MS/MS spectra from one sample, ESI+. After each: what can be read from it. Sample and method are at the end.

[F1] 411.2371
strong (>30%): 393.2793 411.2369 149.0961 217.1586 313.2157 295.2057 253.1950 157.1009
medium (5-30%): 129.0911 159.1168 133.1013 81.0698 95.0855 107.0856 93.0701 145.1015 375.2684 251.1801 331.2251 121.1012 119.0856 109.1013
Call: Best ion formula, uncertain: C22H35O7+. Elutes at 10.5 min.
Peaks: 81.0698 C6H9+; 93.0701 C7H9+; 95.0855 C7H11+; 107.0856 C8H11+; 109.1013 C8H13+; 119.0856 C9H11+; 121.1012 C9H13+; 129.0911 C7H13O2+; 133.1013 C10H13+; 145.1015 C11H13+; 149.0961 C10H13O+; 157.1009 C12H13+; 159.1168 C12H15+; 217.1586 C15H21O+; 251.1801 C19H23+; 253.1950 C19H25+; 295.2057 C21H27O+; 313.2157 C21H29O2+; 411.2369 C22H35O7+ precursor

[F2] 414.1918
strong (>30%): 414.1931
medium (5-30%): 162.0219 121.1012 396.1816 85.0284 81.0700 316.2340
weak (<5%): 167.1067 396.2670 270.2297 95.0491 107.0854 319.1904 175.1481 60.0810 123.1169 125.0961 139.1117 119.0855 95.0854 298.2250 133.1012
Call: Mass differences fit H2O to 396.1816. Small ions: 139.1117 C9H15O+, 133.1012 C10H13+, 125.0961 C8H13O+, 123.1169 C9H15+, 121.1012 C9H13+, 119.0855 C9H11+, 107.0854 C8H11+, 95.0854 C7H11+, 95.0491 C6H7O+, 85.0284 C4H5O2+, 81.0700 C6H9+, 60.0810 C3H10N+. Possible markers: 85.0284 (the acylcarnitine marker). Elutes at 10.5 min.

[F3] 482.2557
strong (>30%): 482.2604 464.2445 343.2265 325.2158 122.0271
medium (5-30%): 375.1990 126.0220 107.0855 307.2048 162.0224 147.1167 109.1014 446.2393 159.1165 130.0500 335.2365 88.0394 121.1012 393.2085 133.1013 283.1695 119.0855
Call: Mass differences fit H2O to 464.2445. Small ions: 159.1165 C12H15+, 147.1167 C11H15+, 133.1013 C10H13+, 130.0500 C5H8NO3+, 121.1012 C9H13+, 119.0855 C9H11+, 109.1014 C8H13+, 107.0855 C8H11+, 88.0394 C3H6NO2+. Elutes at 10.5 min.

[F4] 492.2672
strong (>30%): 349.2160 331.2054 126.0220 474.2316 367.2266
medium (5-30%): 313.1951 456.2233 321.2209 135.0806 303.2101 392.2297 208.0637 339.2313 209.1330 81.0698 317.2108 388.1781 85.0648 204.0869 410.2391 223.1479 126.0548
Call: Small ions: 135.0806 C9H11O+, 126.0548 C6H8NO2+, 85.0648 C5H9O+, 81.0698 C6H9+. Elutes at 10.5 min.

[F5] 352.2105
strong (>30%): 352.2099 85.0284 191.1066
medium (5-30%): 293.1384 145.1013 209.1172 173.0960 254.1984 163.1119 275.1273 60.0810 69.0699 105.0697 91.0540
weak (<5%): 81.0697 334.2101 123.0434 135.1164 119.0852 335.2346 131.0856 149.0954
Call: Mass differences fit C3H9N to 293.1384. Small ions: 163.1119 C11H15O+, 145.1013 C11H13+, 135.1164 C10H15+, 131.0856 C10H11+, 119.0852 C9H11+, 105.0697 C8H9+, 91.0540 C7H7+, 85.0284 C4H5O2+, 81.0697 C6H9+, 69.0699 C5H9+, 60.0810 C3H10N+. Possible markers: 85.0284 (the acylcarnitine marker). Ranked ion formulas (unconfirmed): C19H30NO5+ 0.33. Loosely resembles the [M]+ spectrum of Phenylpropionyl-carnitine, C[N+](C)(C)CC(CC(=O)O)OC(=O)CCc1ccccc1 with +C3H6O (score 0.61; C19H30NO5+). Elutes at 10.6 min.

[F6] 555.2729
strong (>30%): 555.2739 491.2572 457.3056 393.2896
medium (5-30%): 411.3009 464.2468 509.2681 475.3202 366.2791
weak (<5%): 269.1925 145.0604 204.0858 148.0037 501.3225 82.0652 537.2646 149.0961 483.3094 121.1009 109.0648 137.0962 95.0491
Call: Best ion formula, uncertain: C27H43N2O8S+. Elutes at 10.6 min.
Peaks: 82.0652 C5H8N+; 145.0604 C5H9N2O3+; 149.0961 C10H13O+; 204.0858 C8H14NO5+; 269.1925 C16H29OS+; 366.2791 C25H36NO+; 393.2896 C26H37N2O+; 411.3009 C26H39N2O2+; 457.3056 C27H41N2O4+; 464.2468 C25H38NO5S+; 491.2572 C26H39N2O5S+; 509.2681 C26H41N2O6S+; 537.2646 C27H41N2O7S+; 555.2739 C27H43N2O8S+ precursor

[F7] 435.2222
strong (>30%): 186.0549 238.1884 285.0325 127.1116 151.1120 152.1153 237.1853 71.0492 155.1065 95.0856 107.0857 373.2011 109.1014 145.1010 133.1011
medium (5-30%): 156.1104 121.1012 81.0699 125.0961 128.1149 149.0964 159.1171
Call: Small ions: 159.1171 C12H15+, 155.1065 C9H15O2+, 151.1120 C10H15O+, 149.0964 C10H13O+, 145.1010 C11H13+, 133.1011 C10H13+, 127.1116 C8H15O+, 125.0961 C8H13O+, 121.1012 C9H13+, 109.1014 C8H13+, 107.0857 C8H11+, 95.0856 C7H11+, 81.0699 C6H9+, 71.0492 C4H7O+. Elutes at 10.6 min.

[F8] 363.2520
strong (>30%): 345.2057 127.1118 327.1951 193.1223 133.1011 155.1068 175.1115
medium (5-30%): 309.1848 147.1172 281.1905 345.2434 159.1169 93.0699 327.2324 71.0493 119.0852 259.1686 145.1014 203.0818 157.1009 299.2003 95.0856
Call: Best ion formula, uncertain: C22H35O4+. Elutes at 10.6 min.
Peaks: 71.0493 C4H7O+; 93.0699 C7H9+; 95.0856 C7H11+; 119.0852 C9H11+; 127.1118 C8H15O+; 133.1011 C10H13+; 145.1014 C11H13+; 147.1172 C11H15+; 155.1068 C9H15O2+; 157.1009 C12H13+; 159.1169 C12H15+; 175.1115 C12H15O+; 193.1223 C12H17O2+; 259.1686 C17H23O2+; 281.1905 C20H25O+; 299.2003 C20H27O2+; 327.2324 C22H31O2+; 345.2434 C22H33O3+

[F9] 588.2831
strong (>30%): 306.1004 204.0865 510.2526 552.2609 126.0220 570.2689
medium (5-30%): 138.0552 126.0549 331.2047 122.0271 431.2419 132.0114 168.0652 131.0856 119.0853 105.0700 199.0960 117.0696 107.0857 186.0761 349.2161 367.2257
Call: Ranked ion formulas (unconfirmed): C28H46NO10S+ 0.85. Under C28H46NO10S+: fragments: 552.2609 C28H42NO8S+, 510.2526 C26H40NO7S+, 431.2419 C25H35O6+, 306.1004 C12H20NO6S+, 204.0865 C8H14NO5+, 199.0960 C10H15O4+, 186.0761 C8H12NO4+, 168.0652 C8H10NO3+, 138.0552 C7H8NO2+, 132.0114 C4H6NO2S+, 131.0856 C10H11+, 126.0549 C6H8NO2+, 126.0220 C2H8NO3S+, 122.0271 C3H8NO2S+, 119.0853 C9H11+, 117.0696 C9H9+, 107.0857 C8H11+, 105.0700 C8H9+. Elutes at 10.6 min.

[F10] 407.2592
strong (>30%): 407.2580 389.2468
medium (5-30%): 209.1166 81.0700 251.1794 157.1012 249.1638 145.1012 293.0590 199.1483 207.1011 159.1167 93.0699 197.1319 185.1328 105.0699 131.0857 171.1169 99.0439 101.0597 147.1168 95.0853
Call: Best ion formula, uncertain: C27H35O3+. Elutes at 10.6 min.
Peaks: 81.0700 C6H9+; 93.0699 C7H9+; 95.0853 C7H11+; 99.0439 C5H7O2+; 101.0597 C5H9O2+; 105.0699 C8H9+; 131.0857 C10H11+; 145.1012 C11H13+; 147.1168 C11H15+; 157.1012 C12H13+; 159.1167 C12H15+; 171.1169 C13H15+; 185.1328 C14H17+; 197.1319 C15H17+; 199.1483 C15H19+; 207.1011 C12H15O3+; 209.1166 C12H17O3+; 249.1638 C19H21+; 251.1794 C19H23+; 389.2468 C27H33O2+; 407.2580 C27H35O3+ precursor

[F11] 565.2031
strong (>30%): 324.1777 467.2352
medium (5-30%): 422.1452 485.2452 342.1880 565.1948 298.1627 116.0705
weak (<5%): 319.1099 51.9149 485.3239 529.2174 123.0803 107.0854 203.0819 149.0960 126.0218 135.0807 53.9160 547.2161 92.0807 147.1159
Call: Mass differences fit SO3 to 485.2452. Small ions: 116.0705 C5H10NO2+. Ranked ion formulas (unconfirmed): C27H37N2O7S2+ 0.24. Elutes at 10.7 min.

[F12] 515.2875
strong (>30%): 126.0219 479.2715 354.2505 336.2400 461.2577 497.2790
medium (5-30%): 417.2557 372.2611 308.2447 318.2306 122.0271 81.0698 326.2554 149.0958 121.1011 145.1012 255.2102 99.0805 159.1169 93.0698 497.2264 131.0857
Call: Small ions: 159.1169 C12H15+, 149.0958 C10H13O+, 145.1012 C11H13+, 131.0857 C10H11+, 121.1011 C9H13+, 99.0805 C6H11O+, 93.0698 C7H9+, 81.0698 C6H9+. Elutes at 10.7 min.

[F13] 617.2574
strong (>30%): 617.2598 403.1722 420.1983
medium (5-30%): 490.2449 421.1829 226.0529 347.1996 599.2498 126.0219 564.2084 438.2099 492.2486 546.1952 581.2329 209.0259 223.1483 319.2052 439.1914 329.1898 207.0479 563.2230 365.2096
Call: No confident match or formula. Elutes at 10.7 min.

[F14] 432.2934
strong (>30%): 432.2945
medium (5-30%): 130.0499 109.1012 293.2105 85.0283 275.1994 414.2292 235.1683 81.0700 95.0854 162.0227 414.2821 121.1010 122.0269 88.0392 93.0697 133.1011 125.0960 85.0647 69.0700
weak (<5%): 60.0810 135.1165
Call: Mass differences fit H2O to 414.2821. Small ions: 135.1165 C10H15+, 133.1011 C10H13+, 130.0499 C5H8NO3+, 125.0960 C8H13O+, 121.1010 C9H13+, 109.1012 C8H13+, 95.0854 C7H11+, 93.0697 C7H9+, 88.0392 C3H6NO2+, 85.0647 C5H9O+, 85.0283 C4H5O2+, 81.0700 C6H9+, 69.0700 C5H9+, 60.0810 C3H10N+. Possible markers: 85.0283 (the acylcarnitine marker). Elutes at 10.7 min.

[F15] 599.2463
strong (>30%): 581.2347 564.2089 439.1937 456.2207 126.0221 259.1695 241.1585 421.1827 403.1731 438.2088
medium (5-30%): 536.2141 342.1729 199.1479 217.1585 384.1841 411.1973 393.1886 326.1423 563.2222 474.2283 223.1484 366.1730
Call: Mass differences fit H2O to 581.2347, H2O + NH3 to 564.2089. Elutes at 10.7 min.

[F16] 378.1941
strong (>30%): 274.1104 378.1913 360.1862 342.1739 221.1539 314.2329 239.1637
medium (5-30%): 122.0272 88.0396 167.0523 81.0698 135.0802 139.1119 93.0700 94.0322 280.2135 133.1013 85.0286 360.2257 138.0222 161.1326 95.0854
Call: Mass differences fit 2 H2O to 342.1739. Small ions: 161.1326 C12H17+, 139.1119 C9H15O+, 135.0802 C9H11O+, 133.1013 C10H13+, 95.0854 C7H11+, 93.0700 C7H9+, 88.0396 C3H6NO2+, 85.0286 C4H5O2+, 81.0698 C6H9+. Elutes at 10.8 min.

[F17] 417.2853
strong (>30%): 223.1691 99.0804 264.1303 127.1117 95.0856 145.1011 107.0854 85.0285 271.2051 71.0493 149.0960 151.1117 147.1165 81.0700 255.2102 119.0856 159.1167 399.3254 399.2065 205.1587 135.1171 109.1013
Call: Small ions: 159.1167 C12H15+, 151.1117 C10H15O+, 149.0960 C10H13O+, 147.1165 C11H15+, 145.1011 C11H13+, 135.1171 C10H15+, 127.1117 C8H15O+, 119.0856 C9H11+, 109.1013 C8H13+, 107.0854 C8H11+, 99.0804 C6H11O+, 95.0856 C7H11+, 85.0285 C4H5O2+, 81.0700 C6H9+, 71.0493 C4H7O+. Elutes at 10.8 min.

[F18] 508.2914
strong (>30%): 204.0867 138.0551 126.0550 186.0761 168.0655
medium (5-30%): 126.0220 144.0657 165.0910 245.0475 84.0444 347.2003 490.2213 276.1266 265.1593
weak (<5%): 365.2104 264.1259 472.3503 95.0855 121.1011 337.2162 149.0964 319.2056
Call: Best ion formula, uncertain: C27H42NO8+. Elutes at 10.8 min.
Peaks: 84.0444 C4H6NO+; 95.0855 C7H11+; 121.1011 C9H13+; 126.0550 C6H8NO2+; 138.0551 C7H8NO2+; 144.0657 C6H10NO3+; 165.0910 C10H13O2+; 168.0655 C8H10NO3+; 186.0761 C8H12NO4+; 204.0867 C8H14NO5+; 265.1593 C19H21O+; 347.2003 C24H27O2+; 365.2104 C24H29O3+

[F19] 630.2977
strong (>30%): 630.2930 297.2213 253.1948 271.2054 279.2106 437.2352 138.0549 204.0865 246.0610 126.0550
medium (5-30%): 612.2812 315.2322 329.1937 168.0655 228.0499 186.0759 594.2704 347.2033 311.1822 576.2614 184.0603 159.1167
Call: Small ions: 168.0655 C8H10NO3+, 159.1167 C12H15+, 138.0549 C7H8NO2+, 126.0550 C6H8NO2+. Elutes at 10.8 min.

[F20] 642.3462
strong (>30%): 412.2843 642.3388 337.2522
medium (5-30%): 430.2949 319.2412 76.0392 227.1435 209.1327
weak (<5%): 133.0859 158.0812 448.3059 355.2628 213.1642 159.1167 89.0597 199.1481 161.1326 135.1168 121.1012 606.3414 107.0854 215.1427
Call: [M+H]+ of C32H51NO12; a weak lead is CC(CCC(=O)NCC(=O)O)C1CCC2C3C(O)CC4CC(OC5OC(C(=O)O)C(O)C(O)C5O)CCC4(C)C3CC(O)C12C or something close to it. Class: Steroids and steroid derivatives. Elutes at 10.8 min.
Peaks: 76.0392 C2H6NO2+; 133.0859 C6H13O3+; 158.0812 C7H12NO3+; 159.1167 C12H15+; 209.1327 C16H17+; 213.1642 C16H21+; 227.1435 C16H19O+; 319.2412 C24H31+; 337.2522 C24H33O+; 355.2628 C24H35O2+; 412.2843 C26H38NO3+; 430.2949 C26H40NO4+; 448.3059 C26H42NO5+
Ranked candidates for C32H51NO12 [M+H]+: CC(CCC(=O)NCC(=O)O)C1CCC2C3C(O)CC4CC(OC5OC(C(=O)O)C(O)C(O)C5O)CCC4(C)C3CC(O)C12C (0.18); CC(CCC(=O)NCC(=O)O)C1CCC2C3CCC4CC(OC5OC(C(=O)O)C(O)C(O)C5O)CC(O)C4(C)C3CC(O)C12C (0.04); CC(CCC(=O)NCC(=O)O)C1CCC2C3C(O)CC4CC(O)CCC4(C)C3CC(OC3OC(C(=O)O)C(O)C(O)C3O)C12C (in silico) (0.03); none of these (0.75)

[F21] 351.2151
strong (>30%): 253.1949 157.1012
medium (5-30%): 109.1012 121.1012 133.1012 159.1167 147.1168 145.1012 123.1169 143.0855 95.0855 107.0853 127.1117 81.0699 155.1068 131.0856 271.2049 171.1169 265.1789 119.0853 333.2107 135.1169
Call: Best ion formula, uncertain: C20H31O5+. Elutes at 10.8 min.
Peaks: 81.0699 C6H9+; 95.0855 C7H11+; 107.0853 C8H11+; 109.1012 C8H13+; 119.0853 C9H11+; 121.1012 C9H13+; 123.1169 C9H15+; 127.1117 C8H15O+; 131.0856 C10H11+; 133.1012 C10H13+; 135.1169 C10H15+; 143.0855 C11H11+; 145.1012 C11H13+; 147.1168 C11H15+; 155.1068 C9H15O2+; 157.1012 C12H13+; 159.1167 C12H15+; 171.1169 C13H15+; 253.1949 C19H25+; 265.1789 C16H25O3+; 271.2049 C19H27O+

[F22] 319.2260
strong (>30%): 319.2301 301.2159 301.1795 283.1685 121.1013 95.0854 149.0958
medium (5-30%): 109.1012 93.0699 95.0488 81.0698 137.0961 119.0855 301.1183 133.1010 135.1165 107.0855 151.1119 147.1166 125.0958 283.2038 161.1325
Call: Mass differences fit H2O to 301.2159. Small ions: 161.1325 C12H17+, 151.1119 C10H15O+, 149.0958 C10H13O+, 147.1166 C11H15+, 137.0961 C9H13O+, 135.1165 C10H15+, 133.1010 C10H13+, 125.0958 C8H13O+, 121.1013 C9H13+, 119.0855 C9H11+, 109.1012 C8H13+, 107.0855 C8H11+, 95.0854 C7H11+, 95.0488 C6H7O+, 93.0699 C7H9+, 81.0698 C6H9+. Elutes at 10.8 min.

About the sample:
Species: Homo sapiens
Method: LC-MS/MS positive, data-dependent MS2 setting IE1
Material: meconium
Project: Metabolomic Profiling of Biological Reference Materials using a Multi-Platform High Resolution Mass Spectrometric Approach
